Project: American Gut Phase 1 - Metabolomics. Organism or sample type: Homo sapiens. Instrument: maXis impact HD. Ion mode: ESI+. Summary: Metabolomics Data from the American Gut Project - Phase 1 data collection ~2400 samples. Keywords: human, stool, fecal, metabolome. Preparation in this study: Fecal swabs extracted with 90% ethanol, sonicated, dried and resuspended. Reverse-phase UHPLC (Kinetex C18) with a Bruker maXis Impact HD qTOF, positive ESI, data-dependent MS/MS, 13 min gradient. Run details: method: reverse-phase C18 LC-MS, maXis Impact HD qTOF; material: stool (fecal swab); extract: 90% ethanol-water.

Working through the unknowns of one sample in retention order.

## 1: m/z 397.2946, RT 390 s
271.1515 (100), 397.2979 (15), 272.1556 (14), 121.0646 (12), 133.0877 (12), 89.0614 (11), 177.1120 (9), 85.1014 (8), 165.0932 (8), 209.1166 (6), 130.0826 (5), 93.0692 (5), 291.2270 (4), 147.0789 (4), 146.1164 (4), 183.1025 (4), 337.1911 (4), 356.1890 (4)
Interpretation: Tentative composition C23H41O5+. This scan alone may not settle the call.

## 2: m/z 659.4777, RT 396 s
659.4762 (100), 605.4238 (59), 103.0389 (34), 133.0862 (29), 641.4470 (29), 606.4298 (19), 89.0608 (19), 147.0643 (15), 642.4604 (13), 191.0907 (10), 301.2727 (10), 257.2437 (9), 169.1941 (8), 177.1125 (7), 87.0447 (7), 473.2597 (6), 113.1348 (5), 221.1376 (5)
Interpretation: Small ions: 133.0862 C6H13O3+, 103.0389 C4H7O3+. Commonly read as 133.0862 (polyethylene glycol unit), though other structures fit.

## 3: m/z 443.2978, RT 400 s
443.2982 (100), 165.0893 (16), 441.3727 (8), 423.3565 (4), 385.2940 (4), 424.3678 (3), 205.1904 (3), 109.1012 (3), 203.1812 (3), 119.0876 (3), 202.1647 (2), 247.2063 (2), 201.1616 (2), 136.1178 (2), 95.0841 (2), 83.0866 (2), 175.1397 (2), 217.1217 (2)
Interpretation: Small ions: 109.1012 C8H13+.

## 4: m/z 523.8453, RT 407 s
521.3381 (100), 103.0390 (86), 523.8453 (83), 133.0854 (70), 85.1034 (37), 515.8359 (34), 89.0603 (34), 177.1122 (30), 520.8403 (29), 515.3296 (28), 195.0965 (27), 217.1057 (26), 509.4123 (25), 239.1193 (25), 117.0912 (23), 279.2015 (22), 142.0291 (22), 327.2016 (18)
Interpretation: Small ions: 117.0912 C6H13O2+, 103.0390 C4H7O3+, 89.0603 C4H9O2+. Commonly read as 89.0603 (polyethylene glycol unit), though other structures fit.

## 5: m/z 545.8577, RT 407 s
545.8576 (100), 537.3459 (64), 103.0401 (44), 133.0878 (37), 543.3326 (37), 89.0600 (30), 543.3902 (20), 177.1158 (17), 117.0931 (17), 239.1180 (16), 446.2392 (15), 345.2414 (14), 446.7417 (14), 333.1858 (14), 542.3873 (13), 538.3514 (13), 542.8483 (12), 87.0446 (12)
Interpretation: Small ions: 89.0600 C4H9O2+, 87.0446 C4H7O2+. Commonly read as 89.0600 (polyethylene glycol unit), though other structures fit.

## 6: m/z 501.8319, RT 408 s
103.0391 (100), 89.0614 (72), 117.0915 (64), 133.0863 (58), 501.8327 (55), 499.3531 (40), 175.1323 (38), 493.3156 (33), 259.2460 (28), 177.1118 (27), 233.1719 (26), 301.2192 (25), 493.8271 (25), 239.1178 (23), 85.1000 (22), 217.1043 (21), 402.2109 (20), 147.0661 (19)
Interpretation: Small ions: 133.0863 C6H13O3+, 117.0915 C6H13O2+, 103.0391 C4H7O3+. Commonly read as 133.0863 (polyethylene glycol unit), though other structures fit.

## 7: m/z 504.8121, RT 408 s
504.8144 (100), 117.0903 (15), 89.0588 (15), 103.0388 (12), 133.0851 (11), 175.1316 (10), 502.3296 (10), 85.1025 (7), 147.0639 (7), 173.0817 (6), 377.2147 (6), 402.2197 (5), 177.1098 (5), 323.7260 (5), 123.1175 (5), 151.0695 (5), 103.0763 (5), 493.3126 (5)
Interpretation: Small ions: 123.1175 C9H15+, 103.0388 C4H7O3+.

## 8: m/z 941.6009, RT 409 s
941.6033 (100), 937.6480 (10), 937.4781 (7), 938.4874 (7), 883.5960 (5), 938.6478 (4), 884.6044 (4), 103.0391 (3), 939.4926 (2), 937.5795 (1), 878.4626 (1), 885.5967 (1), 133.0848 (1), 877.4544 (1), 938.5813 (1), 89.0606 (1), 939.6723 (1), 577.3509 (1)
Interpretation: Small ions: 103.0391 C4H7O3+.

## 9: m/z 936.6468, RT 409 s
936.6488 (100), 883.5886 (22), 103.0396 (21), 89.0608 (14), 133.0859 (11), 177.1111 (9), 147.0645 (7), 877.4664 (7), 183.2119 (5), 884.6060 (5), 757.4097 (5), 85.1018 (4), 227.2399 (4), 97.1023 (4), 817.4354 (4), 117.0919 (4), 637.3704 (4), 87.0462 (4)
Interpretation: Small ions: 133.0859 C6H13O3+, 103.0396 C4H7O3+, 85.1018 C6H13+. Commonly read as 133.0859 (polyethylene glycol unit), though other structures fit.

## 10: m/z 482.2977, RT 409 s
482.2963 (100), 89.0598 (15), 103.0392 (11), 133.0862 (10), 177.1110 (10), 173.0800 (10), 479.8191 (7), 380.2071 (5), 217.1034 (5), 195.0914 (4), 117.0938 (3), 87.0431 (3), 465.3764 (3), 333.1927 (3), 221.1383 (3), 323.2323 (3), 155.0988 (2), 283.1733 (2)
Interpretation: Small ions: 133.0862 C6H13O3+, 103.0392 C4H7O3+, 89.0598 C4H9O2+. Commonly read as 133.0862 (polyethylene glycol unit), 89.0598 (polyethylene glycol unit), though other structures fit.

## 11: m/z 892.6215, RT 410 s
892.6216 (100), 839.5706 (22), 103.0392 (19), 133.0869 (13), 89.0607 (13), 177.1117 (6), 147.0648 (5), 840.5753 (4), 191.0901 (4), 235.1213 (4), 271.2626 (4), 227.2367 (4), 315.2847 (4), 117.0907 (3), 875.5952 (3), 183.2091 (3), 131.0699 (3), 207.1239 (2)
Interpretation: Losses from the precursor: NH3 to 875.5952. Small ions: 103.0392 C4H7O3+.

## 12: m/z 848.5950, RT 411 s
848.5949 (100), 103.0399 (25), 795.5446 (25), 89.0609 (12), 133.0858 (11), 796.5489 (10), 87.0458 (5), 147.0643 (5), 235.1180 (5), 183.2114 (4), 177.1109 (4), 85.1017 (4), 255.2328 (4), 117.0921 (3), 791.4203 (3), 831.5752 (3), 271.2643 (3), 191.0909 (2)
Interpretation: Small ions: 133.0858 C6H13O3+, 85.1017 C6H13+. Commonly read as 133.0858 (polyethylene glycol unit), though other structures fit.

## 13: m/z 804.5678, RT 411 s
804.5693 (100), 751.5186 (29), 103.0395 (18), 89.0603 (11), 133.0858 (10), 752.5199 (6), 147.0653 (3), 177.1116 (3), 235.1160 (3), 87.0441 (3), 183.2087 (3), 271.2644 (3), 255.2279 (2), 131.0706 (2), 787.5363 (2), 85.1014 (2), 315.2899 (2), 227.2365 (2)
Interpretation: Likely CCCCCCCCCCCCCOCCOCCOCCOCCOCCOCCOCCOCCOCCOCCOCCOCCOCC(=O)O or a close isomer (C39H78O15, [M+NH4]+).
Candidates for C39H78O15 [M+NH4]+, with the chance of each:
- CCCCCCCCCCCCCOCCOCCOCCOCCOCCOCCOCCOCCOCCOCCOCCOCCOCC(=O)O (0.71)
- not listed (0.29)
Peaks:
- 85.1014 = C6H13+
- 87.0441 = C4H7O2+
- 89.0603 = C4H9O2+
- 103.0395 = C4H7O3+
- 131.0706 = C6H11O3+
- 133.0858 = C6H13O3+
- 147.0653 = C6H11O4+
- 177.1116 = C8H17O4+
- 227.2365 = C15H31O+
- 315.2899 = C19H39O3+
- 751.5186 = C39H75O13+ loss of 2 H2O + NH3
- 804.5693 = C39H82NO15+ precursor

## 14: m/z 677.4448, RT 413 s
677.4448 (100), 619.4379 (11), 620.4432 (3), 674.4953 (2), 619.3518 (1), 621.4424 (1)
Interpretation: [M+Na]+ of C33H66O12; a weak lead is CCCCCCCCCCCCCOCCOCCOCCOCCOCCOCCOCCOCCOCCOCC(=O)O or something close to it. This ion alone may not settle the call.
Peaks:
- 619.4379 = C31H64NaO10+ loss of C2H2O2
- 677.4448 = C33H66NaO12+ precursor

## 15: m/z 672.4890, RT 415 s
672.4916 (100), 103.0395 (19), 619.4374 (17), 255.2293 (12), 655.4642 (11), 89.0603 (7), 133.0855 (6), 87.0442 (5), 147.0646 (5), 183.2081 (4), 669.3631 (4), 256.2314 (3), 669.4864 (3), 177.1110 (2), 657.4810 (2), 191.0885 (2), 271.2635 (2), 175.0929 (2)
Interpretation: Tentative composition C33H70NO12+. This scan alone may not settle the call.
Peaks:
- 87.0442 = C4H7O2+
- 89.0603 = C4H9O2+
- 103.0395 = C4H7O3+
- 133.0855 = C6H13O3+
- 147.0646 = C6H11O4+
- 271.2635 = C17H35O2+
- 655.4642 = C33H67O12+ loss of NH3
- 672.4916 = C33H70NO12+ precursor
